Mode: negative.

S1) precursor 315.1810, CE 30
(59.014,100) = C2H3O2-
(87.009,39) = C3H3O3-
(315.181,35) = C16H27O6- precursor
(255.233,19)
Interpretation: Best ion formula, uncertain: C16H27O6-. The spectrum may be mixed. It comes off at 1014 s.

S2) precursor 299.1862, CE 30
(59.014,100) = C2H3O2-
(87.009,89) = C3H3O3-
(299.188,75) = C16H27O5- precursor
(191.943,35)
(281.213,35)
(97.990,31)
(110.086,30)
Interpretation: The ion is C16H27O5-. A better scan would help confirm this. The spectrum may be mixed. It comes off at 1014 s.

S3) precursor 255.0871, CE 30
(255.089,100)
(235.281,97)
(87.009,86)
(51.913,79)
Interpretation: Best ion formula, uncertain: C12H15O6-. The spectrum may be mixed. It comes off at 1014 s.

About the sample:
MS platform: Thermo Orbitrap ID-X Tribrid
Run type: pooled QC
Method: negative mode lipidomics, C18
Sample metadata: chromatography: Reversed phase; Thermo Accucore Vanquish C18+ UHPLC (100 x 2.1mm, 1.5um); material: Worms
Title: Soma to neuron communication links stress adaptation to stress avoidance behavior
